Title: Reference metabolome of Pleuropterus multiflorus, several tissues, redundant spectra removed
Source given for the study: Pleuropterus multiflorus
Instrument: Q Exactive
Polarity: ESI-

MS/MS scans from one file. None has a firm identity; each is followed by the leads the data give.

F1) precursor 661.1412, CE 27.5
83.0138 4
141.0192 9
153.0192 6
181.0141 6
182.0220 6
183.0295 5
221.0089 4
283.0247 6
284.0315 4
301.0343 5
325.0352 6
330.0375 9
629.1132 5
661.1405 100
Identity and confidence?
Ion formula probably C30H29O17-. Estimated probability 0.61.
Fragment ions: 83.0138 C4H3O2-; 141.0192 C6H5O4-; 153.0192 C7H5O4-; 181.0141 C8H5O5-; 182.0220 C8H6O5-•; 183.0295 C8H7O5-; 325.0352 C17H9O7-; 330.0375 C16H10O8-•; 661.1405 precursor

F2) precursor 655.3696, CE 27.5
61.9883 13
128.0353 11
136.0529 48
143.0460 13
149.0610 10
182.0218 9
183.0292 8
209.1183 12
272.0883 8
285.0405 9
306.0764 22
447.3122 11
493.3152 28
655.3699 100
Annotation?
Fragments with one fitting formula: 143.0460 C5H7N2O3-, 128.0353 C5H6NO3-. No formula scored well. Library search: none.

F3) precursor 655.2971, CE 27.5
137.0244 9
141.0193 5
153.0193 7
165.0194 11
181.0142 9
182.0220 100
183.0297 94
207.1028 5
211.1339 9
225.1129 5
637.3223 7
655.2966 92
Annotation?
Formula candidates: C32H47O14- (95% of fragment height). Top candidate: [M-H]- of C32H48O14. Under C32H47O14-: fragment formulas: 225.1129 C12H17O4-, 211.1339 C12H19O3-, 207.1028 C12H15O3-, 183.0297 C8H7O5-, 181.0142 C8H5O5-, 165.0194 C8H5O4-, 153.0193 C7H5O4-, 141.0193 C6H5O4-, 137.0244 C7H5O3-. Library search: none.

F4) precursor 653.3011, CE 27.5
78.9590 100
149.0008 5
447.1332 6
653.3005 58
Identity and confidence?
Ion formula probably C33H51O9P2-. Estimated probability 0.64.
Fragment ions: 78.9590 O3P-; 149.0008 C4H6O4P-; 653.3005 precursor

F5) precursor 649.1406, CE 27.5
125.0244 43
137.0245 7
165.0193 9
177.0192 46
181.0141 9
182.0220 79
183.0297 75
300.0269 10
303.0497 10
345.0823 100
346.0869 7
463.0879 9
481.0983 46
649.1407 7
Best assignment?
Ion formula probably C29H29O17-. Estimated probability 0.60.
Fragment ions: 125.0244 C6H5O3-; 137.0245 C7H5O3-; 165.0193 C8H5O4-; 177.0192 C9H5O4-; 181.0141 C8H5O5-; 182.0220 C8H6O5-•; 183.0297 C8H7O5-; 345.0823 C14H17O10-; 463.0879 C21H19O12- (C8H10O5 lost); 481.0983 C21H21O13- (C8H8O4 lost); 649.1407 precursor

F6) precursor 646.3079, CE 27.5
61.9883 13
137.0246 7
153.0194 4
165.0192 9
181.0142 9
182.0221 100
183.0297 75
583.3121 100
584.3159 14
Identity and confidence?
Formula candidates: C30H48NO14- (92% of fragment height); C34H50NO7P2- (98% of fragment height). Under C30H48NO14-: fragment formulas: 183.0297 C8H7O5-, 181.0142 C8H5O5-, 165.0192 C8H5O4-, 153.0194 C7H5O4-, 137.0246 C7H5O3-. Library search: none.

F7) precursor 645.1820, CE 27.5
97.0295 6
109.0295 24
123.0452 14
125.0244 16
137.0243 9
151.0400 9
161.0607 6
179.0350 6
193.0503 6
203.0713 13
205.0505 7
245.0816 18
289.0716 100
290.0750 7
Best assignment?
Likely formula C30H32O13 ([M+HCOO]-, ion C31H33O15-). Likely class: Flavonoids. Estimated probability 0.77.
Fragment ions: 97.0295 C5H5O2-; 109.0295 C6H5O2-; 123.0452 C7H7O2-; 125.0244 C6H5O3-; 137.0243 C7H5O3-; 151.0400 C8H7O3-; 161.0607 C10H9O2-; 179.0350 C9H7O4-; 193.0503 C10H9O4-; 203.0713 C12H11O3-; 205.0505 C11H9O4-; 245.0816 C14H13O4-; 289.0716 C15H13O6-

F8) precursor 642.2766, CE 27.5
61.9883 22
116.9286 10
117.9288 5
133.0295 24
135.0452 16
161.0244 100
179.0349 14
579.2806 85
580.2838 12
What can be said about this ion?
Formula candidates: C30H44NO14- (76% of fragment height). Under C30H44NO14-: main product ions: 179.0349 C9H7O4-, 161.0244 C9H5O3-, 135.0452 C8H7O2-, 133.0295 C8H5O2-. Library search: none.

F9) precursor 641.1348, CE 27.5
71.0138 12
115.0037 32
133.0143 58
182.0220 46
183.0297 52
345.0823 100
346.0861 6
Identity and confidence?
Ion formula probably C27H29O18-. Estimated probability 0.61.
Fragment ions: 71.0138 C3H3O2-; 115.0037 C4H3O4-; 133.0143 C4H5O5-; 182.0220 C8H6O5-•; 183.0297 C8H7O5-; 345.0823 C14H17O10-

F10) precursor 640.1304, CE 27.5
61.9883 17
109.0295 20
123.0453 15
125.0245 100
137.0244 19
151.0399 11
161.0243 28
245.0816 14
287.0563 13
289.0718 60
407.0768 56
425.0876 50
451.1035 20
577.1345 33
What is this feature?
Ion formula probably C30H26NO15-. Estimated probability 0.77.
Fragment ions: 109.0295 C6H5O2-; 123.0453 C7H7O2-; 125.0245 C6H5O3-; 137.0244 C7H5O3-; 151.0399 C8H7O3-; 161.0243 C9H5O3-; 245.0816 C14H13O4-; 287.0563 C15H11O6-; 289.0718 C15H13O6-; 407.0768 C22H15O8-; 425.0876 C22H17O9-; 451.1035 C24H19O9- (C6H7NO6 lost)

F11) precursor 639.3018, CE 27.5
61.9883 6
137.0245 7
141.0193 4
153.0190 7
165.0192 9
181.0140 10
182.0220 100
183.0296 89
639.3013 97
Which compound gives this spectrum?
Formula candidates: C32H47O13- (92% of fragment height). Top candidate: [M-H]- of C32H48O13. Under C32H47O13-: assigned ions: 183.0296 C8H7O5-, 181.0140 C8H5O5-, 165.0192 C8H5O4-, 153.0190 C7H5O4-, 141.0193 C6H5O4-, 137.0245 C7H5O3-. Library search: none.

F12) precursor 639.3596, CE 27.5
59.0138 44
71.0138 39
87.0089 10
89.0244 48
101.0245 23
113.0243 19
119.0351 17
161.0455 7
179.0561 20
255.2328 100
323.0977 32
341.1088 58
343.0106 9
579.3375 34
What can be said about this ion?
Likely formula C28H52O12 ([M+CH3COO]-, ion C30H55O14-). Estimated probability 0.80.
Fragment ions: 59.0138 C2H3O2-; 71.0138 C3H3O2-; 87.0089 C3H3O3-; 89.0244 C3H5O3-; 101.0245 C4H5O3-; 113.0243 C5H5O3-; 119.0351 C4H7O4-; 161.0455 C6H9O5-; 179.0561 C6H11O6-; 255.2328 C16H31O2-; 323.0977 C12H19O10-; 341.1088 C12H21O11-; 579.3375 C28H51O12- (C2H4O2 lost)
Possible structures for C28H52O12 [M+CH3COO]- (probability): alpha,alpha'-Trehalose 6-palmitate, CCCCCCCCCCCCCCCC(=O)OCC1OC(OC2OC(CO)C(O)C(O)C2O)C(O)C(O)C1O: 6%; CCCCCCCCCCCCCCCC(=O)OC1C(CO)OC(OC2(CO)OC(CO)C(O)C2O)C(O)C1O: 5%; other: 89%

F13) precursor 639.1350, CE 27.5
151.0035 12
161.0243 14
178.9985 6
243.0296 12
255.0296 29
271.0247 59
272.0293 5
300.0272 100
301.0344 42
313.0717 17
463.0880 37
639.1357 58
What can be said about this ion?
[M-H]- of C31H28O15; a weak lead is Quercetin-3-O-(6"-feruloyl)-.beta.-galactopyranoside, COc1cc(C=CC(=O)OCC2OC(Oc3c(-c4ccc(O)c(O)c4)oc4cc(O)cc(O)c4c3=O)C(O)C(O)C2O)ccc1O or something close to it. Likely class: Flavonoids. Estimated probability 0.52.
Fragment ions: 161.0243 C9H5O3-; 243.0296 C13H7O5-; 300.0272 C15H8O7-•; 313.0717 C17H13O6-; 463.0880 C21H19O12- (C10H8O3 lost); 639.1357 precursor
Possible structures for C31H28O15 [M-H]- (probability): Quercetin-3-O-(6"-feruloyl)-.beta.-galactopyranoside, COc1cc(C=CC(=O)OCC2OC(Oc3c(-c4ccc(O)c(O)c4)oc4cc(O)cc(O)c4c3=O)C(O)C(O)C2O)ccc1O: 38%; COc1ccc(C=CC(=O)OCC2OC(Oc3c(-c4ccc(O)c(O)c4)oc4cc(O)cc(O)c4c3=O)C(O)C(O)C2O)cc1O (in silico): 3%; other: 59%

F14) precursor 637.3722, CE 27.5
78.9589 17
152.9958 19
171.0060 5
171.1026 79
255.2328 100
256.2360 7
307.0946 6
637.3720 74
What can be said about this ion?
Ion formula probably C31H58O11P-.
Fragment ions: 78.9589 O3P-; 152.9958 C3H6O5P-; 171.0060 C3H8O6P-; 171.1026 C9H15O3-; 255.2328 C16H31O2-; 307.0946 C12H20O7P-; 637.3720 precursor

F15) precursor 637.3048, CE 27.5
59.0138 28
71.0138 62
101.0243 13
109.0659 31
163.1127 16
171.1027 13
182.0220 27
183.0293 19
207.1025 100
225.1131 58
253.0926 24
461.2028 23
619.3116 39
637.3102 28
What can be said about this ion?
Likely formula C29H50O15 ([M-H]-, ion C29H49O15-). Estimated probability 0.79.
Fragment ions: 59.0138 C2H3O2-; 71.0138 C3H3O2-; 101.0243 C4H5O3-; 109.0659 C7H9O-; 163.1127 C11H15O-; 171.1027 C9H15O3-; 182.0220 C8H6O5-•; 183.0293 C8H7O5-; 207.1025 C12H15O3-; 225.1131 C12H17O4-; 253.0926 C9H17O8-; 461.2028 C21H33O11- (C8H16O4 lost); 637.3102 precursor

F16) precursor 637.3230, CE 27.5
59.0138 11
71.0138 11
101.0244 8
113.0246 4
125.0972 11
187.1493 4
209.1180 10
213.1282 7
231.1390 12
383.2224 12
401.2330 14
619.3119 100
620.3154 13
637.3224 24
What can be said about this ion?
Ion formula probably C33H49O12-. Estimated probability 0.56.
Fragment ions: 59.0138 C2H3O2-; 71.0138 C3H3O2-; 101.0244 C4H5O3-; 113.0246 C5H5O3-; 125.0972 C8H13O-; 187.1493 C14H19-; 209.1180 C12H17O3-; 213.1282 C15H17O-; 231.1390 C15H19O2-; 383.2224 C24H31O4-; 401.2330 C24H33O5-; 619.3119 C33H47O11- (H2O lost); 637.3224 precursor

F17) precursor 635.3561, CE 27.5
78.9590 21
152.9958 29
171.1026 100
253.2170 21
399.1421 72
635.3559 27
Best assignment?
Ion formula probably C31H56O11P-.
Fragment ions: 78.9590 O3P-; 152.9958 C3H6O5P-; 171.1026 C9H15O3-; 253.2170 C16H29O2-; 399.1421 C15H28O10P-; 635.3559 precursor

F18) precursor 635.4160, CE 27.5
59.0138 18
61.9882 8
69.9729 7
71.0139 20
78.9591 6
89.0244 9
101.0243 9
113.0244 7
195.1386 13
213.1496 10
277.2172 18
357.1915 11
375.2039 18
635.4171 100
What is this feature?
Fragments with one fitting formula: 113.0244 C5H5O3-, 101.0243 C4H5O3-, 89.0244 C3H5O3-, 71.0139 C3H3O2-, 59.0138 C2H3O2-. No formula scored well. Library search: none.

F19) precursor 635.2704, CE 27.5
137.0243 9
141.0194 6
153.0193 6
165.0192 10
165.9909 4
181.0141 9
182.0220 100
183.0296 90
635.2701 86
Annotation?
Formula candidates: C32H43O13- (94% of fragment height). Top candidate: [M-H]- of C32H44O13. Under C32H43O13-: fragment formulas: 183.0296 C8H7O5-, 181.0141 C8H5O5-, 165.0192 C8H5O4-, 153.0193 C7H5O4-, 141.0194 C6H5O4-, 137.0243 C7H5O3-. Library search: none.

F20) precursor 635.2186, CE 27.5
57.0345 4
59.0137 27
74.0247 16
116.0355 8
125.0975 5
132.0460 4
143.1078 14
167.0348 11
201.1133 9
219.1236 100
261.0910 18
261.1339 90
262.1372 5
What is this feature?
Fragments with one fitting formula: 143.1078 C8H15O2-, 116.0355 C4H6NO3-, 74.0247 C2H4NO2-, 59.0137 C2H3O2-. Formula candidates: C40H31N2O6- (91% of fragment height). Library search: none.

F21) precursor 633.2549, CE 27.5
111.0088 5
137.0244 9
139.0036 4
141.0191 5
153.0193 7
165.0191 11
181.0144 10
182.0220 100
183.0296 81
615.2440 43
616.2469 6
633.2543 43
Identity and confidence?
Ion formula probably C32H41O13-. Estimated probability 0.75.
Fragment ions: 111.0088 C5H3O3-; 137.0244 C7H5O3-; 141.0191 C6H5O4-; 153.0193 C7H5O4-; 165.0191 C8H5O4-; 181.0144 C8H5O5-; 182.0220 C8H6O5-•; 183.0296 C8H7O5-; 615.2440 C32H39O12- (H2O lost); 633.2543 precursor

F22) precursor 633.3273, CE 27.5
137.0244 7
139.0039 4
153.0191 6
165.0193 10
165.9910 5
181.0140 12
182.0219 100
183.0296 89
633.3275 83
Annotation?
Ion formula probably C34H49O11-. Estimated probability 0.57.
Fragment ions: 137.0244 C7H5O3-; 153.0191 C7H5O4-; 165.0193 C8H5O4-; 181.0140 C8H5O5-; 182.0219 C8H6O5-•; 183.0296 C8H7O5-; 633.3275 precursor

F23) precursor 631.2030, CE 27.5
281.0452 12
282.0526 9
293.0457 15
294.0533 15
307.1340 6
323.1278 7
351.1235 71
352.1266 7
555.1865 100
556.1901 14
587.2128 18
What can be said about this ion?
Ion formula probably C31H35O14-. Estimated probability 0.80.
Fragment ions: 281.0452 C16H9O5-; 293.0457 C17H9O5-; 294.0533 C17H10O5-•; 307.1340 C20H19O3-; 351.1235 C21H19O5-; 555.1865 C29H31O11- (C2H4O3 lost); 587.2128 C30H35O12- (CO2 lost)

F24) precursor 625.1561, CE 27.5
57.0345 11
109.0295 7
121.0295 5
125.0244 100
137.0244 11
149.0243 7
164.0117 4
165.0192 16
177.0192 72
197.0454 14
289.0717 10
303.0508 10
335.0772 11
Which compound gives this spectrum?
Ion formula probably C31H29O14-. Estimated probability 0.60.
Fragment ions: 57.0345 C3H5O-; 109.0295 C6H5O2-; 121.0295 C7H5O2-; 125.0244 C6H5O3-; 137.0244 C7H5O3-; 149.0243 C8H5O3-; 165.0192 C8H5O4-; 177.0192 C9H5O4-; 197.0454 C9H9O5-; 289.0717 C15H13O6-; 303.0508 C15H11O7-; 335.0772 C16H15O8-
Possible structures for C30H28O12 [M+HCOO]- (probability): Gambiriin A1, Oc1cc(O)c(CC(O)C(c2ccc(O)c(O)c2)c2c(O)cc(O)c3c2OC(c2ccc(O)c(O)c2)C(O)C3)c(O)c1: 12%; other: 88%

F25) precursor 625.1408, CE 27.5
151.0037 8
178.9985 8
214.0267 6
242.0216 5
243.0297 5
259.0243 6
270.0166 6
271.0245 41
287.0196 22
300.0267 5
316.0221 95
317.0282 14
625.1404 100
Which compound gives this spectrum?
[M-H]- of C27H30O17; a weak lead is myricetin 3-O-[beta-glucosyl-(1->2)-rhamnoside], CC1OC(Oc2c(-c3cc(O)c(O)c(O)c3)oc3cc(O)cc(O)c3c2=O)C(OC2OC(CO)C(O)C(O)C2O)C(O)C1O or something close to it. Estimated probability 0.53.
Fragment ions: 243.0297 C13H7O5-; 259.0243 C13H7O6-; 316.0221 C15H8O8-•; 625.1404 precursor
Possible structures for C27H30O17 [M-H]- (probability): myricetin 3-O-[beta-glucosyl-(1->2)-rhamnoside], CC1OC(Oc2c(-c3cc(O)c(O)c(O)c3)oc3cc(O)cc(O)c3c2=O)C(OC2OC(CO)C(O)C(O)C2O)C(O)C1O: 23%; myricetin-3-rutinoside, CC1OC(OCC2OC(Oc3c(-c4cc(O)c(O)c(O)c4)oc4cc(O)cc(O)c4c3=O)C(O)C(O)C2O)C(O)C(O)C1O: 13%; CC1OC(Oc2c(-c3cc(O)c(O)c(O)c3)oc3cc(O)cc(O)c3c2=O)C(O)C(OC2OC(CO)C(O)C(O)C2O)C1O: 5%; other: 59%

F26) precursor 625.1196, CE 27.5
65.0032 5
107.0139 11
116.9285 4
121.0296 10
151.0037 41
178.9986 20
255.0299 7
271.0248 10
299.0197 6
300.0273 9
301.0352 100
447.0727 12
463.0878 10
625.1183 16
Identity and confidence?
Likely 3-O-beta-(6''-trans-caffeoyl)-galactopyranosyl quercetin, O=C(C=Cc1ccc(O)c(O)c1)OCC1OC(Oc2c(-c3ccc(O)c(O)c3)oc3cc(O)cc(O)c3c2=O)C(O)C(O)C1O or a close isomer (C30H26O15, [M-H]-). Likely class: Flavonoids. Estimated probability 0.87.
Fragment ions: 65.0032 C4HO-; 121.0296 C7H5O2-; 301.0352 C15H9O7-; 447.0727 C24H15O9- (C6H10O6 lost); 463.0878 C21H19O12- (C9H6O3 lost); 625.1183 precursor
Possible structures for C30H26O15 [M-H]- (probability): 3-O-beta-(6''-trans-caffeoyl)-galactopyranosyl quercetin, O=C(C=Cc1ccc(O)c(O)c1)OCC1OC(Oc2c(-c3ccc(O)c(O)c3)oc3cc(O)cc(O)c3c2=O)C(O)C(O)C1O: 16%; O=C(C=Cc1ccc(O)c(O)c1)OC1C(Oc2c(-c3ccc(O)c(O)c3)oc3cc(O)cc(O)c3c2=O)OC(CO)C(O)C1O: 14%; other: 70%

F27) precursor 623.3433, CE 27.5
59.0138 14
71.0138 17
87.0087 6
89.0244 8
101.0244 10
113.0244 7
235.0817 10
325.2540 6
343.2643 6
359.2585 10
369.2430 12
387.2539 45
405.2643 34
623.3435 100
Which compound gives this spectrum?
Fragments with one fitting formula: 113.0244 C5H5O3-, 101.0244 C4H5O3-, 89.0244 C3H5O3-, 87.0087 C3H3O3-, 71.0138 C3H3O2-, 59.0138 C2H3O2-. No formula scored well. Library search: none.

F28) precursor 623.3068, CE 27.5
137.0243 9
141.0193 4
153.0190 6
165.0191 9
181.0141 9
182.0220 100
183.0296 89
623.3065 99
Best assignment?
Ion formula probably C32H47O12-. Estimated probability 0.59.
Fragment ions: 137.0243 C7H5O3-; 141.0193 C6H5O4-; 153.0190 C7H5O4-; 165.0191 C8H5O4-; 181.0141 C8H5O5-; 182.0220 C8H6O5-•; 183.0296 C8H7O5-; 623.3065 precursor

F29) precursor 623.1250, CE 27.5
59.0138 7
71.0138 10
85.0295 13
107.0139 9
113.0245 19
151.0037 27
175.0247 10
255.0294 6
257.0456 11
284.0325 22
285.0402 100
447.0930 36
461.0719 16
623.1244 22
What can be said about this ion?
[M-H]- of C27H28O17; a weak lead is Luteolin 7-glucuronide-3'-glucoside, O=C(O)C1OC(Oc2cc(O)c3c(=O)cc(-c4ccc(O)c(OC5OC(CO)C(O)C(O)C5O)c4)oc3c2)C(O)C(O)C1O or something close to it. Estimated probability 0.52.
Fragment ions: 59.0138 C2H3O2-; 71.0138 C3H3O2-; 85.0295 C4H5O2-; 113.0245 C5H5O3-; 175.0247 C6H7O6-; 257.0456 C14H9O5-; 284.0325 C15H8O6-•; 285.0402 C15H9O6-; 447.0930 C21H19O11- (C6H8O6 lost); 461.0719 C21H17O12- (C6H10O5 lost); 623.1244 precursor
Possible structures for C27H28O17 [M-H]- (probability): Luteolin 4'-glucoside 7-galacturonide, O=C(O)C1OC(Oc2cc(O)c3c(=O)cc(-c4ccc(OC5OC(CO)C(O)C(O)C5O)c(O)c4)oc3c2)C(O)C(O)C1O: 30%; O=C(O)C1OC(Oc2cc(-c3cc(=O)c4c(O)cc(OC5OC(CO)C(O)C(O)C5O)cc4o3)ccc2O)C(O)C(O)C1O: 14%; Luteolin 7-glucuronide-3'-glucoside, O=C(O)C1OC(Oc2cc(O)c3c(=O)cc(-c4ccc(O)c(OC5OC(CO)C(O)C(O)C5O)c4)oc3c2)C(O)C(O)C1O: 9%; other: 47%
